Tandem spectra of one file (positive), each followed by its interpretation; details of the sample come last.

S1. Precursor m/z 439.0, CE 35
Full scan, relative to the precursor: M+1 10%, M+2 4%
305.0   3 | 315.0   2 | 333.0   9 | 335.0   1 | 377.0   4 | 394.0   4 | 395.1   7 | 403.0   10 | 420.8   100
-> Reads as inorganic or metal-containing ion. A better scan would help confirm this. Estimated probability 0.78. It comes off at 8.7 min.

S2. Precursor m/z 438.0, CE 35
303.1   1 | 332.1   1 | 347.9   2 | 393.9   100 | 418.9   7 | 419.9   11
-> Reads as inorganic or metal-containing ion. Estimated probability 0.65. It comes off at 8.7 min.

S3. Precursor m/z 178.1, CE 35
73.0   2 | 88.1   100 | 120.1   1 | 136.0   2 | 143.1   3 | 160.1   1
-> Tentative composition C6H12NO3S+. A better scan would help confirm this. It comes off at 8.7 min.

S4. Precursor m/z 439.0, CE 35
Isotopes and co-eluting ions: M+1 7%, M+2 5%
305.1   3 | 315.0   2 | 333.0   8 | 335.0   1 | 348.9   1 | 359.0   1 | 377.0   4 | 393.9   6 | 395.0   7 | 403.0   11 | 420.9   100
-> Reads as inorganic or metal-containing ion. A better scan would help confirm this. Estimated probability 0.78. It comes off at 8.8 min.

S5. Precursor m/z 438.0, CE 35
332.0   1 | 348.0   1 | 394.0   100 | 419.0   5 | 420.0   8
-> Reads as inorganic or metal-containing ion. Estimated probability 0.80. It comes off at 8.8 min.

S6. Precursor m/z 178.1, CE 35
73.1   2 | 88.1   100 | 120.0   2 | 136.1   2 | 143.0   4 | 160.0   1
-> Tentative composition C6H12NO3S+. A better scan would help confirm this. It comes off at 8.8 min.

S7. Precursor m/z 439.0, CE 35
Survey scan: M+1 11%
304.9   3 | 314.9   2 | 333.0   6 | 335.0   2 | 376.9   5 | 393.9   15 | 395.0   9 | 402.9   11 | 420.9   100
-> Reads as inorganic or metal-containing ion. A better scan would help confirm this. Estimated probability 0.78. It comes off at 8.8 min.

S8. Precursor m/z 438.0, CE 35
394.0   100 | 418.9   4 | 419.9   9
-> Reads as inorganic or metal-containing ion. A better scan would help confirm this. Estimated probability 0.78. It comes off at 8.8 min.

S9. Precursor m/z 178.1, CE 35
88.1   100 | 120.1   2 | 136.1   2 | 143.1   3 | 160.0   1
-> Tentative composition C6H12NO3S+. A better scan would help confirm this. It comes off at 8.8 min.

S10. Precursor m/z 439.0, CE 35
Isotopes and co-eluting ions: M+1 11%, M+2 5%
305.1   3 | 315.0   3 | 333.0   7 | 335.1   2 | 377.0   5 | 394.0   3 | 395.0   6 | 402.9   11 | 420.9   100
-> Reads as inorganic or metal-containing ion. A better scan would help confirm this. Estimated probability 0.78. It comes off at 8.8 min.

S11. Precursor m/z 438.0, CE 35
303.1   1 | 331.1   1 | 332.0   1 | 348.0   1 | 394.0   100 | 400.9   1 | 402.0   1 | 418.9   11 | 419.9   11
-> Reads as inorganic or metal-containing ion. Estimated probability 0.65. It comes off at 8.8 min.

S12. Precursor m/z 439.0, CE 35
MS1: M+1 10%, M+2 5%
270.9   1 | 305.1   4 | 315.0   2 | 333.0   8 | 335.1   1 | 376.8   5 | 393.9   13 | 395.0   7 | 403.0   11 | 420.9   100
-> Reads as inorganic or metal-containing ion. A better scan would help confirm this. Estimated probability 0.78. It comes off at 8.8 min.

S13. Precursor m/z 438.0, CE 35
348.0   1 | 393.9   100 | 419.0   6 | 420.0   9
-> Reads as inorganic or metal-containing ion. A better scan would help confirm this. Estimated probability 0.78. It comes off at 8.9 min.

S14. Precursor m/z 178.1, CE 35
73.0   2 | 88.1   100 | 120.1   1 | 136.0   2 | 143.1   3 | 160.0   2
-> Tentative composition C6H12NO3S+. A better scan would help confirm this. It comes off at 8.9 min.

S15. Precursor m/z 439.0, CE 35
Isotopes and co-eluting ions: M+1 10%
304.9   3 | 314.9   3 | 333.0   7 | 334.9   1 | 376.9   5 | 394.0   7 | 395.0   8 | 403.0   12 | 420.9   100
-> Reads as inorganic or metal-containing ion. A better scan would help confirm this. Estimated probability 0.78. It comes off at 8.9 min.

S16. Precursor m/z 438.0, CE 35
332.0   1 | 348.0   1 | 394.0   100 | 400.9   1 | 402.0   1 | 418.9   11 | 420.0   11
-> Reads as inorganic or metal-containing ion. A better scan would help confirm this. Estimated probability 0.78. It comes off at 8.9 min.

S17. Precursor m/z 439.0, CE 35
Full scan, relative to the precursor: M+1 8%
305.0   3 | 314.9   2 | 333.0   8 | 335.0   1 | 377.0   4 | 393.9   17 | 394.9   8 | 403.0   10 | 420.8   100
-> Reads as inorganic or metal-containing ion. A better scan would help confirm this. Estimated probability 0.78. It comes off at 8.9 min.

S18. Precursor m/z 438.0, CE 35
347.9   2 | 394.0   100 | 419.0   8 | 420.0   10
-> Reads as inorganic or metal-containing ion. Estimated probability 0.65. It comes off at 8.9 min.

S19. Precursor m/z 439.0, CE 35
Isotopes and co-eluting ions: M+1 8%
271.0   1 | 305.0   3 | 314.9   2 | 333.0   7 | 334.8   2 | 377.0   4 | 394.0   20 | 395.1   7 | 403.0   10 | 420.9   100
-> Reads as inorganic or metal-containing ion. A better scan would help confirm this. Estimated probability 0.78. It comes off at 8.9 min.

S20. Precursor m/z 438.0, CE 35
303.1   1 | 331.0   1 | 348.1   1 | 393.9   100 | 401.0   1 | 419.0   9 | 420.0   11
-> Reads as inorganic or metal-containing ion. Estimated probability 0.65. It comes off at 8.9 min.

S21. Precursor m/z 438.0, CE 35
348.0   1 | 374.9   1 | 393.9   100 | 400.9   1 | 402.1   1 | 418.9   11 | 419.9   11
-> Reads as inorganic or metal-containing ion. Estimated probability 0.80. It comes off at 9.0 min.

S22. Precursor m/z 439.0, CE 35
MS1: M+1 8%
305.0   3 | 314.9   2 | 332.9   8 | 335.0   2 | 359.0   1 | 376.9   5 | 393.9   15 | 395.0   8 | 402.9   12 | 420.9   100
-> Reads as inorganic or metal-containing ion. A better scan would help confirm this. Estimated probability 0.78. It comes off at 9.0 min.

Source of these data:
Listed for the study as a whole: Allium tuberosum, Allium fistulosum x Allium tuberosum, Allium fistulosum, blank sample
MS platform: LTQ-FT (Thermo Fisher Scientific)
Run details: organism: Allium tuberosum; tissue: leaf; cultivar: Kinumidori
Data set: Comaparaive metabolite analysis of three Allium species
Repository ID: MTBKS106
